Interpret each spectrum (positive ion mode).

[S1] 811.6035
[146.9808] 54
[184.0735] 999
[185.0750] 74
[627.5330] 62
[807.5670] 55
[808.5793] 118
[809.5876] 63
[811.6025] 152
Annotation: Probably PC 38:4, C46H84NO8P, as [M+H]+. What was isolated is the M+1 isotope of that ion. Estimated probability 0.88. RT = 16.9 min

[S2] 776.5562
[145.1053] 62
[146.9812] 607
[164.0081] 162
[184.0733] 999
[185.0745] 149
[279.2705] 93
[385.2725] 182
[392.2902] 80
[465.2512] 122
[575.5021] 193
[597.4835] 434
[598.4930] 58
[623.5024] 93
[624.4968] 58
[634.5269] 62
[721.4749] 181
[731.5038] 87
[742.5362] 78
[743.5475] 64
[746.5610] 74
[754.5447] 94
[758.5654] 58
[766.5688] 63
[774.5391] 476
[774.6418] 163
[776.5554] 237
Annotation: Best ion formula, uncertain: C45H79NO7P+. This scan alone may not settle the call. RT = 16.9 min

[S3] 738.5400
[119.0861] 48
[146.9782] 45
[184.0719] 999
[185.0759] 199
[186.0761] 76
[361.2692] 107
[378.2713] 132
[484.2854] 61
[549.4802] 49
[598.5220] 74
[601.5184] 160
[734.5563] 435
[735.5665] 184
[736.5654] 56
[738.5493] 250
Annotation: Best ion formula, uncertain: C42H77NO7P+. Likely class: Glycerophospholipids. Estimated probability 0.69. RT = 16.4 min.
Annotated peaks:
  m/z 738.5493 C42H77NO7P+ precursor
  m/z 601.5184 C39H69O4+
  m/z 598.5220 C39H68NO3+
  m/z 484.2854 C25H43NO6P+
  m/z 119.0861 C9H11+

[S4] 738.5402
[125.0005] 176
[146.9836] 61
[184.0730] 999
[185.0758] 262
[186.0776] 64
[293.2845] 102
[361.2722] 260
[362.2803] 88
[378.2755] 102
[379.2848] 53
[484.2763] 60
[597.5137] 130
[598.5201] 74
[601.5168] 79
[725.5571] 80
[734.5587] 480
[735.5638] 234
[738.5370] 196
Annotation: Best ion formula, uncertain: C42H77NO7P+. Likely class: Glycerophospholipids. Estimated probability 0.69. RT = 16.4 min.
Annotated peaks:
  m/z 738.5370 C42H77NO7P+ precursor
  m/z 601.5168 C39H69O4+
  m/z 598.5201 C39H68NO3+
  m/z 379.2848 C23H39O4+
  m/z 378.2755 C19H41NO4P+
  m/z 362.2803 C19H41NO3P+
  m/z 361.2722 C23H37O3+
  m/z 293.2845 C20H37O+

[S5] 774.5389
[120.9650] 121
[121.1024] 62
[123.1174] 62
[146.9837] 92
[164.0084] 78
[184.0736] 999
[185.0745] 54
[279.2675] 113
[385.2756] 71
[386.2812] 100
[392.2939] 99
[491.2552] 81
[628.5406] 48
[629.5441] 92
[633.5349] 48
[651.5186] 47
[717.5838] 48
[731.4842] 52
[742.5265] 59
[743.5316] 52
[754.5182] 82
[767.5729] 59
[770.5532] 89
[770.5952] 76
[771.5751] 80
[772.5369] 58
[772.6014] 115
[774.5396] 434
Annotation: Best ion formula, uncertain: C45H77NO7P+. This scan alone may not settle the call. Estimated probability 0.71. RT = 17.0 min.
Annotated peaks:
  m/z 633.5349 C40H74O3P+
  m/z 491.2552 C27H40O6P+
  m/z 279.2675 C19H35O+
  m/z 123.1174 C9H15+
  m/z 121.1024 C9H13+

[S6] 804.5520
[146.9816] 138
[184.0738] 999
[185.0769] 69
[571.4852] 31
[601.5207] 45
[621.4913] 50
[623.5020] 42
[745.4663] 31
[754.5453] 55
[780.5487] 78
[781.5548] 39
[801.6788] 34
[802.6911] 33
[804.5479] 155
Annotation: Probably PC 38:7, C46H78NO8P, as [M+H]+. Estimated probability 0.90. RT = 16.3 min.
Annotated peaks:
  m/z 804.5479 C46H79NO8P+ precursor
  m/z 601.5207 C39H69O4+

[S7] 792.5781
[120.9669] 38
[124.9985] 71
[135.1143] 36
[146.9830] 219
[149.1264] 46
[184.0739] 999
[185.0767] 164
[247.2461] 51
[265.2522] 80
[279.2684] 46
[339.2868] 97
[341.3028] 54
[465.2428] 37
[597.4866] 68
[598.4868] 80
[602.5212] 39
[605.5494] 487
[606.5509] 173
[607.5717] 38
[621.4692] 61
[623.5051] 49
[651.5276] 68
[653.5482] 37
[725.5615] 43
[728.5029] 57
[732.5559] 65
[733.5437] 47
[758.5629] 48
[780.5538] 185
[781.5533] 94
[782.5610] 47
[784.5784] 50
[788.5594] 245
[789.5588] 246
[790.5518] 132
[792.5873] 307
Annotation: Probably PC 34:1;O2, C42H82NO10P, as [M+H]+. Estimated probability 0.89. RT = 16.4 min.
Annotated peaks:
  m/z 732.5559 C40H79NO8P+
  m/z 605.5494 C39H73O4+
  m/z 341.3028 C21H41O3+
  m/z 339.2868 C21H39O3+
  m/z 279.2684 C19H35O+
  m/z 265.2522 C18H33O+

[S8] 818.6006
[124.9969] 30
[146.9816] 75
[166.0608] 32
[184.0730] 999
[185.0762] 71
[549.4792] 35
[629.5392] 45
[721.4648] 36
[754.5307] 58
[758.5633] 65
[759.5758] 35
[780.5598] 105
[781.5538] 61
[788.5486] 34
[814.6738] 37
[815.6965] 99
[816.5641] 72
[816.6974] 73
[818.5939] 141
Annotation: Ion C48H85NO7P+, likely [M+H]+ of C48H84NO7P; structure open. Likely class: Glycerophospholipids. This scan alone may not settle the call. Estimated probability 0.93. RT = 16.4 min

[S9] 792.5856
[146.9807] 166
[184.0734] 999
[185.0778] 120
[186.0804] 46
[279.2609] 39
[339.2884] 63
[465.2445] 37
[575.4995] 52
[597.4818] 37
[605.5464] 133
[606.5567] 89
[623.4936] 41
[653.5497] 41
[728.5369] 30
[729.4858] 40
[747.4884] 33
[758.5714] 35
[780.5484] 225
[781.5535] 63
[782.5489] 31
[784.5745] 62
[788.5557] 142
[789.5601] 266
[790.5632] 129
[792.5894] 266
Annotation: Probably PC O-38:6, C46H82NO7P, as [M+H]+. Estimated probability 0.72. RT = 16.6 min.
Annotated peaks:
  m/z 792.5894 C46H83NO7P+ precursor
  m/z 575.4995 C37H67O4+
  m/z 339.2884 C21H39O3+

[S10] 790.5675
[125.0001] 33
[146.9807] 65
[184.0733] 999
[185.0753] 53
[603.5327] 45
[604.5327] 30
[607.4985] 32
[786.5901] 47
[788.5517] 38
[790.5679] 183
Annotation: Best ion formula, uncertain: C44H82NNaO7P+. This ion alone may not settle the call. Estimated probability 0.83. RT = 17.0 min

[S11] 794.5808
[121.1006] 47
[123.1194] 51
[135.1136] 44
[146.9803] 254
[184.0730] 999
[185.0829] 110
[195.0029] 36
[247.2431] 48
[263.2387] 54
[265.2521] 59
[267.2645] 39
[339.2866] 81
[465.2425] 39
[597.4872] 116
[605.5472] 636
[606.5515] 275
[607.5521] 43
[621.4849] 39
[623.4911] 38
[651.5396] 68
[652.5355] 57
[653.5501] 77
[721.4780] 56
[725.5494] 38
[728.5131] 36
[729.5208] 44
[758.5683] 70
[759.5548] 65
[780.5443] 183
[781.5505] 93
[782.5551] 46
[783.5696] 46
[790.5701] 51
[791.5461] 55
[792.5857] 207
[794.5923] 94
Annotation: A weak lead: PC 34:1;O2, C42H82NO10P, [M+H]+. What was isolated is the M+2 isotope of that ion. Estimated probability 0.59. RT = 16.4 min

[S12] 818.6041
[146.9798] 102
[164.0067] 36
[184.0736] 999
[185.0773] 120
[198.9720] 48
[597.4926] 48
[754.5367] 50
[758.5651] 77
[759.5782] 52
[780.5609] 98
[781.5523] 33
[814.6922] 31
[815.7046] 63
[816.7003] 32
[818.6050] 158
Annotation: Ion C48H85NO7P+, likely [M+H]+ of C48H84NO7P; structure open. Likely class: Glycerophospholipids. This scan alone may not settle the call. Estimated probability 0.93. RT = 16.4 min

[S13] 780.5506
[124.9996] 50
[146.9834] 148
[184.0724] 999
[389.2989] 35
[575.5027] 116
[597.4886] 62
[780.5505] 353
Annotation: Best ion formula, uncertain: C42H80NNaO8P+. Likely class: Glycerophospholipids. Estimated probability 0.62. RT = 17.2 min

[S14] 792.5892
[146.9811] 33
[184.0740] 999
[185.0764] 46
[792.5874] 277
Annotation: Probably PC O-38:6, C46H82NO7P, as [M+H]+. Estimated probability 0.83. RT = 16.7 min

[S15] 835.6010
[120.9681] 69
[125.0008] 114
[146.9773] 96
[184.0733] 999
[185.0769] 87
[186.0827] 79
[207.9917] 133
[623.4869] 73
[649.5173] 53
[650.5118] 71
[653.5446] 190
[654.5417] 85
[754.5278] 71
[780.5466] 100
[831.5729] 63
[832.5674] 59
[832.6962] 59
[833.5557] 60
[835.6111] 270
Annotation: A weak lead: PC 40:6, C48H84NO8P, [M+H]+. What was isolated is the M+1 isotope of that ion. Estimated probability 0.68. RT = 16.6 min

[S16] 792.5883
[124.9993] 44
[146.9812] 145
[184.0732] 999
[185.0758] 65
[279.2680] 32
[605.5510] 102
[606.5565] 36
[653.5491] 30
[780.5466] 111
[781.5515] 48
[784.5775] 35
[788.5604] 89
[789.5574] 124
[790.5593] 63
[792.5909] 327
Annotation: Probably PC O-38:6, C46H82NO7P, as [M+H]+. Estimated probability 0.72. RT = 16.6 min.
Annotated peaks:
  m/z 792.5909 C46H83NO7P+ precursor
  m/z 605.5510 C39H73O4+

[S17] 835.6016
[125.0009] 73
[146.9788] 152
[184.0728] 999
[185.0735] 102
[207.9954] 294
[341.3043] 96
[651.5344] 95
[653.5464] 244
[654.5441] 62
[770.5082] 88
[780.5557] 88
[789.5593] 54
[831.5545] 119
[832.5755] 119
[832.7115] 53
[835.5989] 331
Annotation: Probably PC 40:6, C48H84NO8P, as [M+H]+. What was isolated is the M+1 isotope of that ion. Estimated probability 0.70. RT = 16.6 min

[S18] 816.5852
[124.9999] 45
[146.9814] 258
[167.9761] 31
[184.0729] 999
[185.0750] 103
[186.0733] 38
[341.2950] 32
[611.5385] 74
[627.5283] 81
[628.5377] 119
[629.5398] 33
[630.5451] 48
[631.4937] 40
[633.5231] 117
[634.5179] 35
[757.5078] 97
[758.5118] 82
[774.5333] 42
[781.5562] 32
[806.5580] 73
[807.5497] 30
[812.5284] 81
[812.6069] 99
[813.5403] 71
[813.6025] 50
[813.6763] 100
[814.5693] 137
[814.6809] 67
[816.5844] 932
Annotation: Best ion formula, uncertain: C46H84NNaO7P+. Likely class: Glycerophospholipids. Estimated probability 0.77. RT = 17.0 min.
Annotated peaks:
  m/z 816.5844 C46H84NNaO7P+ precursor
  m/z 758.5118 C42H74NNaO7P+
  m/z 757.5078 C43H75NaO7P+

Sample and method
Organism: Homo sapiens
MS platform: maXis
Extract: ethyl acetate:methanol:water 2:2:1
Clinical group: cystic fibrosis
Material: lung tissue
Title: Cystic Fibrosis Human lung tissue
